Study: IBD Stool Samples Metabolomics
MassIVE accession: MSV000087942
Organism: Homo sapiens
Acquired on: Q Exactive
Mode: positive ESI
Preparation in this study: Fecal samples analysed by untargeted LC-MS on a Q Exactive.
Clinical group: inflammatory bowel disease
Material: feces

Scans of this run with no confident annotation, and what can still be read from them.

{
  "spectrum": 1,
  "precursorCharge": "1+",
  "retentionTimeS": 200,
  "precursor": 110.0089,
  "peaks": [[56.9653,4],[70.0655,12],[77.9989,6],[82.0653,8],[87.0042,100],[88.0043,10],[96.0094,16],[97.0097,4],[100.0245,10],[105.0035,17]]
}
Reads as magnesium adduct ion (MgC3H4NO2+).

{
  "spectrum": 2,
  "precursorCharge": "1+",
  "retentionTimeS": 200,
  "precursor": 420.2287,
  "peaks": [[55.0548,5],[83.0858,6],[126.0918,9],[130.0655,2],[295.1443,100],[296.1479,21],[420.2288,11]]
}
Likely formula C25H29N3O3 ([M+H]+, ion C25H30N3O3+).
Fragment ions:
  55.0548 = C4H7+
  83.0858 = C6H11+
  126.0918 = C7H12NO+
  295.1443 = C18H19N2O2+
  420.2288 = C25H30N3O3+ (precursor)

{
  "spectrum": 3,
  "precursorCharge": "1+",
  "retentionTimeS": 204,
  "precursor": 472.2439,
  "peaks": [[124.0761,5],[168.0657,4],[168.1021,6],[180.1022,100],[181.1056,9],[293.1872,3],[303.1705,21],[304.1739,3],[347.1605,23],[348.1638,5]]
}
Ion formula probably C25H34N3O6+. A better scan would help confirm this.
Fragment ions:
  124.0761 = C7H10NO+
  168.0657 = C8H10NO3+
  168.1021 = C9H14NO2+
  180.1022 = C10H14NO2+
  303.1705 = C17H23N2O3+
  347.1605 = C18H23N2O5+

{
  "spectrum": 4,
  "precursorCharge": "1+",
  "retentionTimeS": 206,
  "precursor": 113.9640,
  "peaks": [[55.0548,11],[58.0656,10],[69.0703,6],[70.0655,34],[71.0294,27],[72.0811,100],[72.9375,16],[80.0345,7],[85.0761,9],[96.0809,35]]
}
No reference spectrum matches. No confident formula.

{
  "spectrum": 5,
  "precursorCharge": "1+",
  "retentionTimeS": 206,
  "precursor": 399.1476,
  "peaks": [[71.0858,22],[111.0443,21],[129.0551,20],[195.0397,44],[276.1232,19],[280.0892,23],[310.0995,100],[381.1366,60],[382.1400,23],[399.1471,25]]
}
Likely formula C22H23ClN2O3 ([M+H]+, ion C22H24ClN2O3+). Likely class: Benzazepines.
Structure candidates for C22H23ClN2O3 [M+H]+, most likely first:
  CCOC(=O)N1CCC(=C2c3ccc(Cl)cc3CCc3ccc[n+]([O-])c32)CC1: 0.08
  CCOC(=O)N1CC=C(C2c3ccc(Cl)cc3C(O)Cc3cccnc32)CC1 (in silico): 0.05
  CCOC(=O)N1CCC(=C2c3ccc(Cl)cc3C(O)Cc3cccnc32)CC1: 0.04
  CCOC(=O)N1CC=C(C2c3ccc(Cl)cc3CC(O)c3cccnc32)CC1 (in silico): 0.03
  not listed: 0.80
Fragment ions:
  71.0858 = C5H11+
  111.0443 = C6H7O2+
  129.0551 = C6H9O3+
  280.0892 = C18H15ClN+
  310.0995 = C19H17ClNO+ (loss of C3H7NO2)
  381.1366 = C22H22ClN2O2+ (loss of H2O)
  399.1471 = C22H24ClN2O3+ (precursor)

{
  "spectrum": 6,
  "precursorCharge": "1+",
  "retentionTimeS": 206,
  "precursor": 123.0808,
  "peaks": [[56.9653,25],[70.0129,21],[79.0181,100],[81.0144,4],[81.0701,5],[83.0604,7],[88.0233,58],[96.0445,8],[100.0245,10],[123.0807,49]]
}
Likely formula C8H10O ([M+H]+, ion C8H11O+).

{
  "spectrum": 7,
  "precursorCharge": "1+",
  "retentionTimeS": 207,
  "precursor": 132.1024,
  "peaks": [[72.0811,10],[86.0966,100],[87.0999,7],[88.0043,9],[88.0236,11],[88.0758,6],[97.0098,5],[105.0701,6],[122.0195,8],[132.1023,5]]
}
Tentatively Leucine, CC(C)CC(N)C(=O)O or a related isomer (C6H13NO2, [M+H]+).
Structure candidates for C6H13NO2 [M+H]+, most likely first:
  Leucine, CC(C)CC(N)C(=O)O: 0.68
  Isoleucine, CCC(C)C(N)C(=O)O: 0.05
  not listed: 0.27
Fragment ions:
  72.0811 = C4H10N+ (loss of C2H4O2)
  86.0966 = C5H12N+ (loss of CH2O2)
  88.0758 = C4H10NO+ (loss of C2H4O)
  132.1023 = C6H14NO2+ (precursor)

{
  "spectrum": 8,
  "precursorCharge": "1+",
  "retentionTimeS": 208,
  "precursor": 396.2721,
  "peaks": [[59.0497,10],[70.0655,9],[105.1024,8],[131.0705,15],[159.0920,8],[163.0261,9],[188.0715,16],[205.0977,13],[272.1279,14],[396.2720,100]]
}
Ion formula probably C20H39NNaO5+. Another ion of the same compound would help confirm this.
